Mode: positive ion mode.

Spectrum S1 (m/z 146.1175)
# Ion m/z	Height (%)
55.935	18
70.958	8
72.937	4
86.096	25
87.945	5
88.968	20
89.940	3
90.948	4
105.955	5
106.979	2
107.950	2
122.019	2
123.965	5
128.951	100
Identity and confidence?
The ion is C7H16NO2+. Some main peaks are unassigned, so the spectrum may be mixed. It comes off at 44 s.

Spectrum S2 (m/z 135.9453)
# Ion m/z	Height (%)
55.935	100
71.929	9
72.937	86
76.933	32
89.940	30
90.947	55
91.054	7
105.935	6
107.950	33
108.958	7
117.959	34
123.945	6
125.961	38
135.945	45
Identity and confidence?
Reads as inorganic or metal-containing ion. (p = 0.80). It comes off at 69 s.

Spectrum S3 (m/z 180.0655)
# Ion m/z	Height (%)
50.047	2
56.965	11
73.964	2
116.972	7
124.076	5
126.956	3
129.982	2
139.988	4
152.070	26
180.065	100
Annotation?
Likely formula C9H9NO3 ([M+H]+, ion C9H10NO3+). A better scan would help confirm this. (p = 0.78). It comes off at 47 s.
Peak formulas, by exact mass: 180.065 = C9H10NO3+ (precursor) | 152.070 = C8H10NO2+ (loss of CO) | 124.076 = C7H10NO+ (loss of C2O2)
Possible structures for C9H9NO3 [M+H]+ (probability): 5,7-dihydroxy-2,4-dihydro-1H-isoquinolin-3-one, O=C1Cc2c(O)cc(O)cc2CN1 0.16 | 6-methoxy-4H-1,4-benzoxazin-3-one, COc1ccc2c(c1)NC(=O)CO2 0.05 | not listed 0.79

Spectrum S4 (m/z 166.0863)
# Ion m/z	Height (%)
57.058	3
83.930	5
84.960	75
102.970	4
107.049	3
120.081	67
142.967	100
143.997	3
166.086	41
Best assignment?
The ion is C9H12NO2+. Some main peaks are unassigned, so the spectrum may be mixed. It comes off at 46 s.

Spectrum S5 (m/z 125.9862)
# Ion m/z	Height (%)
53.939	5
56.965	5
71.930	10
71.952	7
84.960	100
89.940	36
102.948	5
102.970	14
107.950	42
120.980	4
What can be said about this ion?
Reads as inorganic or metal-containing ion. (p = 0.80). It comes off at 65 s.

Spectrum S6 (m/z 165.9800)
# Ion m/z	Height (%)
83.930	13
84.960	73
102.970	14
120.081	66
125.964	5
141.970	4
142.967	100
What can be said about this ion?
Reads as inorganic or metal-containing ion. (p = 0.80). It comes off at 58 s.

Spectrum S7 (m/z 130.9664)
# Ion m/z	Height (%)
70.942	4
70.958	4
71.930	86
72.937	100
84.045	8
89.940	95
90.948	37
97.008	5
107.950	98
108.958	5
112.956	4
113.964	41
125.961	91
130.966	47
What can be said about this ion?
Reads as inorganic or metal-containing ion. (p = 0.80). It comes off at 63 s.

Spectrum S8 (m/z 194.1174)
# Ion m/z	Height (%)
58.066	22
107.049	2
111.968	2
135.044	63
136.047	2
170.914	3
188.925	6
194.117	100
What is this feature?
[M]+ of C11H16NO2; best candidate, uncertain: (4-carboxyphenyl)methyl-trimethylazanium, C[N+](C)(C)Cc1ccc(C(=O)O)cc1. (p = 0.57). It comes off at 53 s.
Peak formulas, by exact mass: 194.117 = C11H16NO2+ (precursor) | 135.044 = C8H7O2+ (loss of C3H9N) | 58.066 = C3H8N+
Possible structures for C11H16NO2 [M]+ (probability): (4-carboxyphenyl)methyl-trimethylazanium, C[N+](C)(C)Cc1ccc(C(=O)O)cc1 0.57 | (3-carboxyphenyl)methyl-trimethylazanium, C[N+](C)(C)Cc1cccc(C(=O)O)c1 0.06 | not listed 0.37

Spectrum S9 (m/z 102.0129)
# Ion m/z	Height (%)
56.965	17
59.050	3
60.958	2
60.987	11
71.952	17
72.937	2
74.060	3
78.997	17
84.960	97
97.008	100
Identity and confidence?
Reads as inorganic or metal-containing ion. (p = 0.80). It comes off at 68 s.

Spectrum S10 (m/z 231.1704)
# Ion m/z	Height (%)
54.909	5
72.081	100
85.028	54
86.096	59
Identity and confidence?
Likely formula C11H22N2O3 ([M+H]+, ion C11H23N2O3+). Likely class: Carboxylic acids and derivatives. (p = 0.98). It comes off at 44 s.
Peak formulas, by exact mass: 86.096 = C5H12N+ | 85.028 = C4H5O2+ | 72.081 = C4H10N+
Possible structures for C11H22N2O3 [M+H]+ (probability): Valylleucine, CC(C)CC(NC(=O)C(N)C(C)C)C(=O)O 0.07 | ValylIsoleucine, CCC(C)C(NC(=O)C(N)C(C)C)C(=O)O 0.07 | not listed 0.86

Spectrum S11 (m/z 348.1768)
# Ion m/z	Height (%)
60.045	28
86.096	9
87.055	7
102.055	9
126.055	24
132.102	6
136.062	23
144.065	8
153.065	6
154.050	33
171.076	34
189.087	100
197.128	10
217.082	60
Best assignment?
[M+H]+ of C14H25N3O7; a weak lead is Ser-Glu-Ile, CCC(C)C(NC(=O)C(CCC(=O)O)NC(=O)C(N)CO)C(=O)O or something close to it. Likely class: Carboxylic acids and derivatives. (p = 0.52). It comes off at 45 s.
Peak formulas, by exact mass: 217.082 = C8H13N2O5+ | 197.128 = C10H17N2O2+ | 189.087 = C7H13N2O4+ | 171.076 = C7H11N2O3+ | 154.050 = C7H8NO3+ | 144.065 = C6H10NO3+ | 132.102 = C6H14NO2+ | 126.055 = C6H8NO2+ | 102.055 = C4H8NO2+ | 87.055 = C3H7N2O+ | 86.096 = C5H12N+ | 60.045 = C2H6NO+
Possible structures for C14H25N3O7 [M+H]+ (probability): Ser-Glu-Leu, CC(C)CC(NC(=O)C(CCC(=O)O)NC(=O)C(N)CO)C(=O)O 0.24 | Ser-Glu-Ile, CCC(C)C(NC(=O)C(CCC(=O)O)NC(=O)C(N)CO)C(=O)O 0.07 | not listed 0.69

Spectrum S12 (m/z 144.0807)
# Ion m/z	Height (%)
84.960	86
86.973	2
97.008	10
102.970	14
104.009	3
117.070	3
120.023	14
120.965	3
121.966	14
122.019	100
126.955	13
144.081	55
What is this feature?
Reads as inorganic or metal-containing ion. A better scan would help confirm this. (p = 0.77). It comes off at 50 s.

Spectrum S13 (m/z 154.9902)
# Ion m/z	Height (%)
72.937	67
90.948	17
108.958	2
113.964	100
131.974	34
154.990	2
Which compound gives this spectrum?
Reads as inorganic or metal-containing ion. (p = 0.80). It comes off at 67 s.

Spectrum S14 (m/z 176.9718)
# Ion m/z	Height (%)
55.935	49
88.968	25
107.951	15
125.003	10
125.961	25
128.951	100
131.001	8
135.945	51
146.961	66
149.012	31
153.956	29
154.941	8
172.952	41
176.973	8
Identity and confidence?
Reads as inorganic or metal-containing ion. (p = 0.80). It comes off at 63 s.

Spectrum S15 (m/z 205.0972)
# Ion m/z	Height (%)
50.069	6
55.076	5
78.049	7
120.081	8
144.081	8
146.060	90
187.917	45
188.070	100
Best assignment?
[M+H]+ of C11H12N2O2, probably Tryptophan, NC(Cc1c[nH]c2ccccc12)C(=O)O. Likely class: Indoles and derivatives. (p = 0.80). It comes off at 48 s.
Peak formulas, by exact mass: 188.070 = C11H10NO2+ (loss of NH3) | 146.060 = C9H8NO+ (loss of C2H5NO) | 144.081 = C10H10N+ (loss of CH3NO2) | 120.081 = C8H10N+ (loss of C3H3NO2)
Possible structures for C11H12N2O2 [M+H]+ (probability): Tryptophan, NC(Cc1c[nH]c2ccccc12)C(=O)O 0.80 | not listed 0.20

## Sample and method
Species: Mus musculus
MS platform: Q Exactive
Sample metadata: sex: female; extract: methanol-water (1:1); method: C18 reverse phase, positive ESI, Q Exactive; material: adrenal gland
Dataset: ABX 3D Mouse Plates 17-21
